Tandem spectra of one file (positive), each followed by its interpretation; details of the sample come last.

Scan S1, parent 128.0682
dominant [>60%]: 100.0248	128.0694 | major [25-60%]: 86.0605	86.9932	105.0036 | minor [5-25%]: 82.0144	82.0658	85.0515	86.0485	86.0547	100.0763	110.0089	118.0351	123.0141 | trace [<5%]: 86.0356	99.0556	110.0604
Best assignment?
Likely magnesium adduct ion: MgC5H12O2+. RT = 1.0 min

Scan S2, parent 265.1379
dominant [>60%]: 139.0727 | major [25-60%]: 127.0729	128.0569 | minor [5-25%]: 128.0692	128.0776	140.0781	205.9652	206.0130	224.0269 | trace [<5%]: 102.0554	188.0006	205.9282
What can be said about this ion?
[M+H]+ of C7H12N12; best candidate, uncertain: Nc1nc(N)nc(NCNc2nc(N)nc(N)n2)n1. RT = 1.7 min.
Candidates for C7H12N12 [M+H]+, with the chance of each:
  Nc1nc(N)nc(NCNc2nc(N)nc(N)n2)n1 (0.61)
  other (0.39)

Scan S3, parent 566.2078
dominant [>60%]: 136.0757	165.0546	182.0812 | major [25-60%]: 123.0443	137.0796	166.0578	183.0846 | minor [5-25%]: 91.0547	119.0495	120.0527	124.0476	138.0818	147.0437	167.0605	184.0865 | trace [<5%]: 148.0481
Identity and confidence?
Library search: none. No confident formula. Low-mass fragments fit 136.0757 C8H10NO+, 123.0443 C7H7O2+, 91.0547 C7H7+. RT = 2.1 min

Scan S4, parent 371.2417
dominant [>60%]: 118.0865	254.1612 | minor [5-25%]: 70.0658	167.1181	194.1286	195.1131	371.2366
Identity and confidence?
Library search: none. No confident formula. Low-mass fragments fit 167.1181 C9H15N2O+, 118.0865 C5H12NO2+. RT = 2.2 min

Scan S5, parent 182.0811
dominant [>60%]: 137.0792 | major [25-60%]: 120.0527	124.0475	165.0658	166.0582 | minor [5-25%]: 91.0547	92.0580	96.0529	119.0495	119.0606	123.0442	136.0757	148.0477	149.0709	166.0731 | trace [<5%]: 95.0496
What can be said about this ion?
The ion is C9H12NO3+. Much of the strong signal is not assigned to this ion. RT = 2.2 min

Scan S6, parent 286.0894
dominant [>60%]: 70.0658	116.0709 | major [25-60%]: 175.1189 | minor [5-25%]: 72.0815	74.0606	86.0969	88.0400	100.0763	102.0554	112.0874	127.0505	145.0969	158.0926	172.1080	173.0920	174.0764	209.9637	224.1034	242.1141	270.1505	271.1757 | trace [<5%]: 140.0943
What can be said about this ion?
C10H17NNaO7+; most likely C10H17NO7 as [M+Na]+. No structure assigned. Likely class: Organooxygen compounds. This ion alone may not settle the call. RT = 1.9 min.
Peaks:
  70.0658 C4H8N+
  72.0815 C4H10N+
  74.0606 C3H8NO+
  86.0969 C5H12N+
  88.0400 C3H6NO2+
  100.0763 C5H10NO+
  102.0554 C4H8NO2+
  116.0709 C5H10NO2+
  174.0764 C7H12NO4+

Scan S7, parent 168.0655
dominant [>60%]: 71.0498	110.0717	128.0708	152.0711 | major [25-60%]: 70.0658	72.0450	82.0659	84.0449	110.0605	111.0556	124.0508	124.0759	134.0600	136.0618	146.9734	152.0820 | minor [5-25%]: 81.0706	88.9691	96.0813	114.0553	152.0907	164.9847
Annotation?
The ion is C8H10NO3+. RT = 2.0 min

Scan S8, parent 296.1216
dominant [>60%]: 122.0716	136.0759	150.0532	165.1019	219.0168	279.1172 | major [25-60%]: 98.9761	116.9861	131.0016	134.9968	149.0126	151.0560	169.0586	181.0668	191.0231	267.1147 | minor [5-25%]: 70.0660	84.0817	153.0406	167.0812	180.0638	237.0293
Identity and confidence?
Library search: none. No confident formula. Low-mass fragments fit 136.0759 C8H10NO+, 122.0716 C6H8N3+. RT = 2.1 min

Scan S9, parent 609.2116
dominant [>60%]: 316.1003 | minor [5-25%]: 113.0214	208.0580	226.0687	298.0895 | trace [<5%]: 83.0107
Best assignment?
[2M+Na]+ of C11H19NO8; best candidate, uncertain: N-Acetylmuramic Acid, CC(=O)NC1C(O)OC(CO)C(O)C1OC(C)C(=O)O. Likely class: Organooxygen compounds. This ion alone may not settle the call. RT = 2.3 min.
Peaks:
  83.0107 C2H4NaO2+
  113.0214 C3H6NaO3+
  208.0580 C8H11NNaO4+
  226.0687 C8H13NNaO5+
  298.0895 C11H17NNaO7+
  316.1003 C11H19NNaO8+

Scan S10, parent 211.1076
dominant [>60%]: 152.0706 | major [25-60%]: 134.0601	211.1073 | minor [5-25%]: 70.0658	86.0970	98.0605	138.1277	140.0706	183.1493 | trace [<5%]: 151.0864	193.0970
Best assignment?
[M+H]+ of C10H14N2O3; best candidate, uncertain: CC(=O)NCc1c(CO)cnc(C)c1O. RT = 2.4 min.
Peaks:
  70.0658 C4H8N+
  86.0970 C5H12N+
  98.0605 C5H8NO+
  134.0601 C8H8NO+
  140.0706 C7H10NO2+
  151.0864 C8H11N2O+
  152.0706 C8H10NO2+
  193.0970 C10H13N2O2+
  211.1073 C10H15N2O3+ (precursor)
Candidates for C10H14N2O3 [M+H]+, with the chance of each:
  CC(=O)NCc1c(CO)cnc(C)c1O (0.61)
  CC(=O)NCc1c(C)cc(C)n(O)c1=O (0.04)
  other (0.35)

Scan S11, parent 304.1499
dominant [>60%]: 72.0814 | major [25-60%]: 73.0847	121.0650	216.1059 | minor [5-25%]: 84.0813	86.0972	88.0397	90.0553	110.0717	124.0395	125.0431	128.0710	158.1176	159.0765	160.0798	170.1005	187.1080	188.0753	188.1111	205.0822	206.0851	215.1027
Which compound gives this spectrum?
C12H22N3O6+; most likely C12H21N3O6 as [M+H]+. No structure assigned. This scan alone may not settle the call. RT = 2.0 min.
Peaks:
  72.0814 C4H10N+
  84.0813 C5H10N+
  86.0972 C5H12N+
  88.0397 C3H6NO2+
  90.0553 C3H8NO2+
  110.0717 C5H8N3+
  121.0650 C8H9O+
  124.0395 C6H6NO2+
  128.0710 C6H10NO2+
  158.1176 C8H16NO2+
  159.0765 C6H11N2O3+
  187.1080 C8H15N2O3+
  205.0822 C7H13N2O5+
  215.1027 C9H15N2O4+
Candidates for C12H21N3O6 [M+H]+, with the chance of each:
  Val-Asp-Ala, CC(NC(=O)C(CC(=O)O)NC(=O)C(N)C(C)C)C(=O)O (0.30)
  other (0.70)

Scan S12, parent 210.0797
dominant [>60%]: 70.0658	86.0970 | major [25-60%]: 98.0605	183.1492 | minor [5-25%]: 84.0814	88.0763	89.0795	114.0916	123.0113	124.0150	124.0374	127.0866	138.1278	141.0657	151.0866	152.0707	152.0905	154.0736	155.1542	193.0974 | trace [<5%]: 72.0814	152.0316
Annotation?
Best ion formula, uncertain: C7H16NO4S+. RT = 2.0 min.
Peaks:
  70.0658 C4H8N+
  72.0814 C4H10N+
  84.0814 C5H10N+
  86.0970 C5H12N+
  88.0763 C4H10NO+
  98.0605 C5H8NO+
  114.0916 C6H12NO+
  123.0113 C3H7O3S+
Candidates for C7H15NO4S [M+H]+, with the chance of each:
  3[N-Morpholino]propane sulfonic acid, O=S(=O)(O)CCCN1CCOCC1 (0.18)
  other (0.82)

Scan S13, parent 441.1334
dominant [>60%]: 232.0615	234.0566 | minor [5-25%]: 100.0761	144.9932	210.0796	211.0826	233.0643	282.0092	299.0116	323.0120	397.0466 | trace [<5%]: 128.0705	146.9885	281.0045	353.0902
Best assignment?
Best ion formula, uncertain: C14H30N2NaO8S2+. Likely class: Oxazinanes. RT = 1.6 min.
Peaks:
  100.0761 C5H10NO+
  128.0705 C6H10NO2+
  144.9932 C3H6NaO3S+
  210.0796 C7H16NO4S+
  281.0045 C5H10N2NaO8S+

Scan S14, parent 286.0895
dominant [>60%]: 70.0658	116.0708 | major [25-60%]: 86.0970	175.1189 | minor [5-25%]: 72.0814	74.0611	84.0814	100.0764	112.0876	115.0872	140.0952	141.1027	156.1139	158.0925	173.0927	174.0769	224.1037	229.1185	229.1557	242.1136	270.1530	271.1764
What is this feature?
C10H17NNaO7+; most likely C10H17NO7 as [M+Na]+. No structure assigned. Likely class: Organooxygen compounds. This ion alone may not settle the call. RT = 2.0 min.
Peaks:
  70.0658 C4H8N+
  72.0814 C4H10N+
  74.0611 C3H8NO+
  84.0814 C5H10N+
  86.0970 C5H12N+
  100.0764 C5H10NO+
  116.0708 C5H10NO2+
  174.0769 C7H12NO4+

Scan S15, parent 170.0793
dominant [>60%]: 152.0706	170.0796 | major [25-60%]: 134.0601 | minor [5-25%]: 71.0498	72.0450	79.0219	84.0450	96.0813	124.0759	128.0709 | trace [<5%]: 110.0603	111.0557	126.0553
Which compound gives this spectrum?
Best ion formula, uncertain: C6H13NNaO3+. This ion alone may not settle the call. RT = 1.5 min

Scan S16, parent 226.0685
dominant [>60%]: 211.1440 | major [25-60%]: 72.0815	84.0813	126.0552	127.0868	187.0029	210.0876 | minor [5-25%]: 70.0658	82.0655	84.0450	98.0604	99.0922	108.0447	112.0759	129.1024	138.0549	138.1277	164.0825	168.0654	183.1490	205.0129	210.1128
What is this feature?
Best ion formula, uncertain: C8H13NNaO5+. This ion alone may not settle the call. Much of the strong signal is not assigned to this ion. RT = 2.2 min

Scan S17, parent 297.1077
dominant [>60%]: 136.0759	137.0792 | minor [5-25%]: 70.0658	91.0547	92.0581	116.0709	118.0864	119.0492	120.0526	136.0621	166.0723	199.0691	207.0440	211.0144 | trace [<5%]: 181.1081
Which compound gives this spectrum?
Best ion formula, uncertain: C13H17N2O6+. RT = 1.8 min

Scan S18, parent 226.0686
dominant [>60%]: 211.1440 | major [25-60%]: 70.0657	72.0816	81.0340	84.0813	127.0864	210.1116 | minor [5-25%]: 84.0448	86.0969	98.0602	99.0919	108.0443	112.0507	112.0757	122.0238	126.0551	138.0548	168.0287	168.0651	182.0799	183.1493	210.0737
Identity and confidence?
The ion is C8H13NNaO5+. This ion alone may not settle the call. RT = 2.5 min

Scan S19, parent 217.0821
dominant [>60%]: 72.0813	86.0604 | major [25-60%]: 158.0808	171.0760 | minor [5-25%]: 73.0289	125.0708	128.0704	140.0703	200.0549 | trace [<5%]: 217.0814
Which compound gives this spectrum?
C8H13N2O5+; most likely C8H12N2O5 as [M+H]+. No structure assigned. Likely class: Carboxylic acids and derivatives. RT = 2.5 min.
Peaks:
  72.0813 C4H10N+
  73.0289 C3H5O2+
  86.0604 C4H8NO+
  125.0708 C6H9N2O+
  128.0704 C6H10NO2+
  140.0703 C7H10NO2+
  158.0808 C7H12NO3+
  171.0760 C7H11N2O3+
  200.0549 C8H10NO5+
  217.0814 C8H13N2O5+ (precursor)

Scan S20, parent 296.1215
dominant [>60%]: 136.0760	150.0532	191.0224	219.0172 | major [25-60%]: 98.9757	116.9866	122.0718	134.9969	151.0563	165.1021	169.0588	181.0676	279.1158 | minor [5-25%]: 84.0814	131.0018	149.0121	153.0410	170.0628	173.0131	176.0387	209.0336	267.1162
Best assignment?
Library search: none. No confident formula. Low-mass fragments fit 165.1021 C9H13N2O+, 136.0760 C8H10NO+, 122.0718 C6H8N3+, 84.0814 C5H10N+. RT = 2.1 min

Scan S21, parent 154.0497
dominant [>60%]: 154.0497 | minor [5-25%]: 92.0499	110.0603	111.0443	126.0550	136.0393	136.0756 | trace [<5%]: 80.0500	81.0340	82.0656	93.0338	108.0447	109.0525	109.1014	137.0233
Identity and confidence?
[M+H]+ of C7H7NO3; a weak lead is 3-amino-5-hydroxybenzoic acid, Nc1cc(O)cc(C(=O)O)c1 or something close to it. RT = 1.9 min.
Peaks:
  80.0500 C5H6N+
  81.0340 C5H5O+
  82.0656 C5H8N+
  92.0499 C6H6N+
  93.0338 C6H5O+
  108.0447 C6H6NO+
  110.0603 C6H8NO+
  111.0443 C6H7O2+
  126.0550 C6H8NO2+
  136.0393 C7H6NO2+
  137.0233 C7H5O3+
  154.0497 C7H8NO3+ (precursor)
Candidates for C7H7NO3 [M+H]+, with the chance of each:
  3-amino-5-hydroxybenzoic acid, Nc1cc(O)cc(C(=O)O)c1 (0.16)
  3-amino-4-hydroxybenzoic acid, Nc1cc(C(=O)O)ccc1O (0.10)
  4-Amino-3-hydroxybenzoic acid, Nc1ccc(C(=O)O)cc1O (0.06)
  5-Aminosalicylic acid, Nc1ccc(O)c(C(=O)O)c1 (0.03)
  other (0.65)

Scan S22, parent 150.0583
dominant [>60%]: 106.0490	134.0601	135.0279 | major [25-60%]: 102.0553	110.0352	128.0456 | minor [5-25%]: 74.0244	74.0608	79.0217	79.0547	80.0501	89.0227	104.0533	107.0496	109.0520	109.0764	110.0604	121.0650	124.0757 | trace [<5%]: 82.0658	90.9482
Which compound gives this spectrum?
Best ion formula, uncertain: C5H12NO2S+. Much of the strong signal is not assigned to this ion. RT = 1.6 min

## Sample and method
Source: Streptomyces sp. 11-1-2
Instrument: Q Exactive
This injection: time: 14 days; genotype: wild type; medium: yeast extract-malt extract-starch agar; material: agar culture ethyl acetate extract; strain: 11-1-2
Dataset: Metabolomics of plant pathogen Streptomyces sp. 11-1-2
